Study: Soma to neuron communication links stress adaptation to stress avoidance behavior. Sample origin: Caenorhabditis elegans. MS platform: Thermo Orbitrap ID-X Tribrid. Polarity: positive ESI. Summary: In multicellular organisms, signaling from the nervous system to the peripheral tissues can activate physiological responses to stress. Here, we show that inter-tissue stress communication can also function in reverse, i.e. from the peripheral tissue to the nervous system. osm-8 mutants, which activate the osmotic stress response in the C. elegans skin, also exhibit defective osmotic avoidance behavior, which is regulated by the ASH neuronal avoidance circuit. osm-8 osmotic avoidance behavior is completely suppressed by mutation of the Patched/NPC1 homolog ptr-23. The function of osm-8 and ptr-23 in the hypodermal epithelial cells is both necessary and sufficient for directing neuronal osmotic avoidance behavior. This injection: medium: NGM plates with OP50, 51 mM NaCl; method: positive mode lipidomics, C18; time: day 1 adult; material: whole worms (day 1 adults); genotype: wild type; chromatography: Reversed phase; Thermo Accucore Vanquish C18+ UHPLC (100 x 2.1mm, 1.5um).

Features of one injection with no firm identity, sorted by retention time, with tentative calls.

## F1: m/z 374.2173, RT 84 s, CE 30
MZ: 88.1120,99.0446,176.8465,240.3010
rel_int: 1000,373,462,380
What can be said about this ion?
Tentative composition C18H32NO7+. Estimated probability 0.54. The spectrum may be mixed.
Peak formulas, by exact mass: 99.0446 = C5H7O2+ | 88.1120 = C5H14N+

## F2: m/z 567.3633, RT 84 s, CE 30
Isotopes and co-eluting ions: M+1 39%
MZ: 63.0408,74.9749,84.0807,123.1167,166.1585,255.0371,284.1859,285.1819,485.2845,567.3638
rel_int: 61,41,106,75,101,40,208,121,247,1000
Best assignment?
Tentative composition C30H51N2O8+. This scan alone may not settle the call. Estimated probability 0.73.
Peak formulas, by exact mass: 567.3638 = C30H51N2O8+ precursor | 485.2845 = C24H41N2O8+ (C6H10 lost) | 284.1859 = C15H26NO4+ | 255.0371 = C10H9NO7+• | 166.1585 = C11H20N+ | 123.1167 = C9H15+ | 84.0807 = C5H10N+

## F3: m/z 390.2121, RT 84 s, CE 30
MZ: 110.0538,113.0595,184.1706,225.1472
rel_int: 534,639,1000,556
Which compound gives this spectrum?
Tentative composition C18H32NO8+. This scan alone may not settle the call. The spectrum may be mixed.

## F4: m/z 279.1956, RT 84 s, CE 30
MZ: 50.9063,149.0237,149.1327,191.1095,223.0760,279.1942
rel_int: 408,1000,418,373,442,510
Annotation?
Composition C17H27O3+; not identified further. This scan alone may not settle the call. The spectrum may be mixed.

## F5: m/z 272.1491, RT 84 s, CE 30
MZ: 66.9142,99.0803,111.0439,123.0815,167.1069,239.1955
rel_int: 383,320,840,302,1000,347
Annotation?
Composition C13H22NO5+; not identified further. This scan alone may not settle the call. Estimated probability 0.92. The spectrum may be mixed.
Peak formulas, by exact mass: 167.1069 = C10H15O2+ | 111.0439 = C6H7O2+ | 99.0803 = C6H11O+

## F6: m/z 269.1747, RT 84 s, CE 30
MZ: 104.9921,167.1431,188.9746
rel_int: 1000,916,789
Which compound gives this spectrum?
Composition C15H25O4+; not identified further. This scan alone may not settle the call. The spectrum may be mixed.

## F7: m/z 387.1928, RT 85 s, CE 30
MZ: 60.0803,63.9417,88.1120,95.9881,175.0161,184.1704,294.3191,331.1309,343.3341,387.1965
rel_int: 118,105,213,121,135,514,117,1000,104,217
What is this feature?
Precursor loses C4H8 to 331.1309. By mass alone: 88.1120 C5H14N+, 60.0803 C3H10N+. The spectrum may be mixed.

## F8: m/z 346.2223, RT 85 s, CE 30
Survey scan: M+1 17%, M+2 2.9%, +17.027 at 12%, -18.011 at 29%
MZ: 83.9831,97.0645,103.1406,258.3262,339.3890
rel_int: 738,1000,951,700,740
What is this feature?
Composition C17H32NO6+; not identified further. This scan alone may not settle the call. Much of the strong signal is not assigned to this ion.

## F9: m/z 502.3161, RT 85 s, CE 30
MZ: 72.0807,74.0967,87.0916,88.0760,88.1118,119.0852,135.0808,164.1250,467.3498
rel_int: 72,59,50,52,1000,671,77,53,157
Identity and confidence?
By mass alone: 119.0852 C9H11+, 88.1118 C5H14N+, 88.0760 C4H10NO+, 87.0916 C4H11N2+, 74.0967 C4H12N+, 72.0807 C4H10N+. The spectrum may be mixed.

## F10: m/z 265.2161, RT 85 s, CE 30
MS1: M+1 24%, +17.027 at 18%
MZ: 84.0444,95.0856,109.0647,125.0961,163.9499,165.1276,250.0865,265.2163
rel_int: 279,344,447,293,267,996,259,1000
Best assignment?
Tentative composition C17H29O2+. Estimated probability 0.83.
Peak formulas, by exact mass: 265.2163 = C17H29O2+ precursor | 165.1276 = C11H17O+ | 125.0961 = C8H13O+ | 109.0647 = C7H9O+ | 95.0856 = C7H11+

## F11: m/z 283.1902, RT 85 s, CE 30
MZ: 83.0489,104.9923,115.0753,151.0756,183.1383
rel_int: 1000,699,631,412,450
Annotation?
Tentative composition C16H27O4+. Estimated probability 0.90. The spectrum may be mixed.
Peak formulas, by exact mass: 183.1383 = C11H19O2+ | 151.0756 = C9H11O2+ | 115.0753 = C6H11O2+ | 83.0489 = C5H7O+

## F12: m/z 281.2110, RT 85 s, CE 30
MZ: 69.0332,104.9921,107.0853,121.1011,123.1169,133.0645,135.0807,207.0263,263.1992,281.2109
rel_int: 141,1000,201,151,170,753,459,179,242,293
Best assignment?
Likely formula C17H28O3 ([M+H]+, ion C17H29O3+). Estimated probability 0.80. The spectrum may be mixed.
Peak formulas, by exact mass: 281.2109 = C17H29O3+ precursor | 263.1992 = C17H27O2+ (H2O lost) | 135.0807 = C9H11O+ | 133.0645 = C9H9O+ | 123.1169 = C9H15+ | 121.1011 = C9H13+ | 107.0853 = C8H11+ | 69.0332 = C4H5O+

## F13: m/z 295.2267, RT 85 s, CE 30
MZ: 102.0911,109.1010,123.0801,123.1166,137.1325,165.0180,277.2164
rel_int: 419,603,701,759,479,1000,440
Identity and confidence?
Tentative composition C18H31O3+. Estimated probability 0.63. The spectrum may be mixed.
Peak formulas, by exact mass: 277.2164 = C18H29O2+ (H2O lost) | 137.1325 = C10H17+ | 123.1166 = C9H15+ | 123.0801 = C8H11O+ | 109.1010 = C8H13+

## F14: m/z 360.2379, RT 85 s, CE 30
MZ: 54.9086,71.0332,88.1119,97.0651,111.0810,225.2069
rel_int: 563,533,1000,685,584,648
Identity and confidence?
Composition C18H34NO6+; not identified further. This scan alone may not settle the call. Estimated probability 0.91. The spectrum may be mixed.
Peak formulas, by exact mass: 111.0810 = C7H11O+ | 97.0651 = C6H9O+ | 88.1119 = C5H14N+

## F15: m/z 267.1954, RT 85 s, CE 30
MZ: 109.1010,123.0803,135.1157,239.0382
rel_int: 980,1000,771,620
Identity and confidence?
Tentative composition C16H27O3+. Estimated probability 0.90. The spectrum may be mixed.
Peak formulas, by exact mass: 135.1157 = C10H15+ | 123.0803 = C8H11O+ | 109.1010 = C8H13+
Ranked candidates for C16H26O3 [M+H]+: 26% CC(=O)OC(C)CCC1=C(C)C(=O)CC(C)C1(C)C | 10% CC(=O)OC1CCC2(C)CC(=O)C(C)C2(C)C1(C)C | 64% not listed

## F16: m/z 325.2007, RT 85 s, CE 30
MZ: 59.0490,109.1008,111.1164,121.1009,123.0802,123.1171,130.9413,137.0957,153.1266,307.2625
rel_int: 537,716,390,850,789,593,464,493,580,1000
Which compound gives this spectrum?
Likely formula C18H28O5 ([M+H]+, ion C18H29O5+). This scan alone may not settle the call. Estimated probability 0.73. The spectrum may be mixed.
Peak formulas, by exact mass: 153.1266 = C10H17O+ | 137.0957 = C9H13O+ | 123.1171 = C9H15+ | 123.0802 = C8H11O+ | 121.1009 = C9H13+ | 111.1164 = C8H15+ | 109.1008 = C8H13+ | 59.0490 = C3H7O+
Ranked candidates for C18H28O5 [M+H]+: 21% Hymeglusin, CC(=CC(=O)O)C=C(C)CC(C)CCCCC1OC(=O)C1CO | 5% CC(C)=CCCC(C)=CCCC(C)=CCOC(C(=O)O)C(=O)O | 3% CC1CCC(O)(C(C)C)C2C=C(COC(=O)CC(=O)O)CCC12 | 71% not listed

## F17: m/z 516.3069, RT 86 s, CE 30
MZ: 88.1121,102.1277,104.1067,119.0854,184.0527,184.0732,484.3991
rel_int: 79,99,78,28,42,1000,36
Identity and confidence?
Tentatively the lipid LPC 18:4 (C26H46NO7P, [M+H]+). Estimated probability 0.60. The spectrum may be mixed.
Peak formulas, by exact mass: 184.0732 = C5H15NO4P+ | 104.1067 = C5H14NO+ | 102.1277 = C6H16N+ | 88.1121 = C5H14N+

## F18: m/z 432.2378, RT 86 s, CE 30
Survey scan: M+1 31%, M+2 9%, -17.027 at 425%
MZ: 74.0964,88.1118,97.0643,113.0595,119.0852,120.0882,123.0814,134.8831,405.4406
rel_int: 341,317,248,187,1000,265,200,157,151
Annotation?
Tentative composition C24H34NO6+. This scan alone may not settle the call. Estimated probability 0.82.
Peak formulas, by exact mass: 119.0852 = C9H11+ | 113.0595 = C6H9O2+ | 97.0643 = C6H9O+ | 88.1118 = C5H14N+ | 74.0964 = C4H12N+

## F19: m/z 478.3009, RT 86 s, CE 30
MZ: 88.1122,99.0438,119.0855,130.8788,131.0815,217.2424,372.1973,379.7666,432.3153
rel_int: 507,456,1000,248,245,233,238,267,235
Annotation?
By mass alone: 131.0815 C5H11N2O2+, 119.0855 C9H11+, 99.0438 C5H7O2+, 88.1122 C5H14N+. The spectrum may be mixed.

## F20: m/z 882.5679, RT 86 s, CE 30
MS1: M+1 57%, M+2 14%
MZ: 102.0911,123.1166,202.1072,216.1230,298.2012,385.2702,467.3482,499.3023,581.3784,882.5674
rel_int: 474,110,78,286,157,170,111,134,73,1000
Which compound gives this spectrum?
By mass alone: 123.1166 C9H15+, 102.0911 C5H12NO+.

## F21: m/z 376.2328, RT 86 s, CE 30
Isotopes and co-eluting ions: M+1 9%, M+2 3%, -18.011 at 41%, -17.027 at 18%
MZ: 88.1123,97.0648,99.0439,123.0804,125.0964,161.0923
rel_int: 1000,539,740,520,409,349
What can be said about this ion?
Tentative composition C18H34NO7+. Estimated probability 0.67.
Peak formulas, by exact mass: 125.0964 = C8H13O+ | 123.0804 = C8H11O+ | 99.0439 = C5H7O2+ | 97.0648 = C6H9O+ | 88.1123 = C5H14N+

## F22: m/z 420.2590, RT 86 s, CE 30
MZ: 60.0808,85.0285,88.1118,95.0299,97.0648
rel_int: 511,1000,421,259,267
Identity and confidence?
Tentative composition C20H38NO8+. This scan alone may not settle the call. Estimated probability 0.78. The spectrum may be mixed.
Peak formulas, by exact mass: 97.0648 = C6H9O+ | 88.1118 = C5H14N+ | 85.0285 = C4H5O2+ | 60.0808 = C3H10N+

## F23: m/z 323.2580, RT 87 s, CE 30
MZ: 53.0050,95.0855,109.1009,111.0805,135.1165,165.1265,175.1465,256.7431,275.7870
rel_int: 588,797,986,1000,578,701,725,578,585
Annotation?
Tentative composition C20H35O3+. Estimated probability 0.76. The spectrum may be mixed.
Peak formulas, by exact mass: 165.1265 = C11H17O+ | 135.1165 = C10H15+ | 111.0805 = C7H11O+ | 109.1009 = C8H13+ | 95.0855 = C7H11+
Ranked candidates for C20H34O3 [M+H]+: 16% C=CC(C)(O)CC(O)C=C(C)CC(O)C=C(C)CCC=C(C)C | 13% CC(C)=CCC(O)C(C)=CCCC(=CCCC(C)=CCO)CO | 4% CC(=CCOC1CCCCO1)CCC=C(C)CCC1OC1(C)C | 67% not listed

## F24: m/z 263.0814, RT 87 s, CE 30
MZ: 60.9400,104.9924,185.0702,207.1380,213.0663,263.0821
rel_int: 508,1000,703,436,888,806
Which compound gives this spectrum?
Composition C16H11N2O2+; not identified further. This scan alone may not settle the call. The spectrum may be mixed.

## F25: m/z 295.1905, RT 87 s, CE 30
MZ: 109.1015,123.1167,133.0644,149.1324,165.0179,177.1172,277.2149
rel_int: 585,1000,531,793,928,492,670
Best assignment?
Tentative composition C17H27O4+. Estimated probability 0.65. The spectrum may be mixed.
Peak formulas, by exact mass: 149.1324 = C11H17+ | 133.0644 = C9H9O+ | 123.1167 = C9H15+ | 109.1015 = C8H13+

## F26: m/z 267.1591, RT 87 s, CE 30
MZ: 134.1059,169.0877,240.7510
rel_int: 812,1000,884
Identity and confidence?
Composition C15H23O4+; not identified further. This scan alone may not settle the call. Much of the strong signal is not assigned to this ion. The spectrum may be mixed.

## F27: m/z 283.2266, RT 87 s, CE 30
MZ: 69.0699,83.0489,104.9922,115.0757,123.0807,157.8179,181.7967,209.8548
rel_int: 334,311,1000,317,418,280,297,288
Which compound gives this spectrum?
Tentative composition C17H31O3+. This scan alone may not settle the call. Much of the strong signal is not assigned to this ion. The spectrum may be mixed.

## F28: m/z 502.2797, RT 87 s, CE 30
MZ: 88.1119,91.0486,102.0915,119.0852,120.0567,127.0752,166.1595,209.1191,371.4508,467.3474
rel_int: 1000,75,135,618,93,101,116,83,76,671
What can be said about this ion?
By mass alone: 127.0752 C7H11O2+, 119.0852 C9H11+, 102.0915 C5H12NO+, 88.1119 C5H14N+. The spectrum may be mixed.

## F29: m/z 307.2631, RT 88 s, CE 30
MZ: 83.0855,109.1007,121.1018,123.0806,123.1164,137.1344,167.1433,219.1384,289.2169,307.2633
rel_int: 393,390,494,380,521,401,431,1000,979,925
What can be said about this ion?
Tentative composition C20H35O2+. Likely class: Prenol lipids. Estimated probability 0.89. The spectrum may be mixed.
Peak formulas, by exact mass: 307.2633 = C20H35O2+ precursor | 167.1433 = C11H19O+ | 123.1164 = C9H15+ | 123.0806 = C8H11O+ | 121.1018 = C9H13+ | 109.1007 = C8H13+ | 83.0855 = C6H11+
Ranked candidates for C20H34O2 [M+H]+: 12% Plaunotol, CC(C)=CCCC(C)=CCCC(=CCCC(C)=CCO)CO | 4% Crinitol, CC(C)=CCCC(C)=CC(O)CC(C)=CCCC(C)=CCO | 84% not listed

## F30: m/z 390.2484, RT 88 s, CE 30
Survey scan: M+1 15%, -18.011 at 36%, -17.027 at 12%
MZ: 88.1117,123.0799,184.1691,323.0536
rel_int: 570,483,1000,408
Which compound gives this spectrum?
Tentative composition C19H36NO7+. This scan alone may not settle the call. Estimated probability 0.86.
Peak formulas, by exact mass: 184.1691 = C11H22NO+ | 123.0799 = C8H11O+ | 88.1117 = C5H14N+

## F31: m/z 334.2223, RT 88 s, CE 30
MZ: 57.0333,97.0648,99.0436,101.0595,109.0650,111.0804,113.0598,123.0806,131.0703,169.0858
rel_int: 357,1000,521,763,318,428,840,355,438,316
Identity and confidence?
Tentative composition C16H32NO6+. Estimated probability 0.76. The spectrum may be mixed.
Peak formulas, by exact mass: 169.0858 = C9H13O3+ | 131.0703 = C6H11O3+ | 123.0806 = C8H11O+ | 113.0598 = C6H9O2+ | 111.0804 = C7H11O+ | 109.0650 = C7H9O+ | 101.0595 = C5H9O2+ | 99.0436 = C5H7O2+ | 97.0648 = C6H9O+ | 57.0333 = C3H5O+

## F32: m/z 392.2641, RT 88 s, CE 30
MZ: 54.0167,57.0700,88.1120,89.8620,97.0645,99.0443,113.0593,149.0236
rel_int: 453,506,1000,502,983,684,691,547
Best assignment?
Tentative composition C19H38NO7+. Another ion of the same compound would help confirm this. Estimated probability 0.78. The spectrum may be mixed.
Peak formulas, by exact mass: 149.0236 = C8H5O3+ | 113.0593 = C6H9O2+ | 99.0443 = C5H7O2+ | 97.0645 = C6H9O+ | 88.1120 = C5H14N+ | 57.0700 = C4H9+

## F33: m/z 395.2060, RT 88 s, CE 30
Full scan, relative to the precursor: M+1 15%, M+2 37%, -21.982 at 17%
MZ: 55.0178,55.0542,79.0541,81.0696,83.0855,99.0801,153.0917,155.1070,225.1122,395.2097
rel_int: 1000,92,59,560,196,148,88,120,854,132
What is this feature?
Tentative composition C21H31O7+. Estimated probability 0.85.
Peak formulas, by exact mass: 395.2097 = C21H31O7+ precursor | 225.1122 = C12H17O4+ | 155.1070 = C9H15O2+ | 153.0917 = C9H13O2+ | 99.0801 = C6H11O+ | 83.0855 = C6H11+ | 81.0696 = C6H9+ | 79.0541 = C6H7+ | 55.0542 = C4H7+ | 55.0178 = C3H3O+

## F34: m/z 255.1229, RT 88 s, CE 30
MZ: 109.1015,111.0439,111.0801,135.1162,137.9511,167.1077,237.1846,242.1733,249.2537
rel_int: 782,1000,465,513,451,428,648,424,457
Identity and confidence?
Tentative composition C13H19O5+. This scan alone may not settle the call. Estimated probability 0.70. The spectrum may be mixed.
Peak formulas, by exact mass: 135.1162 = C10H15+ | 111.0801 = C7H11O+ | 111.0439 = C6H7O2+ | 109.1015 = C8H13+
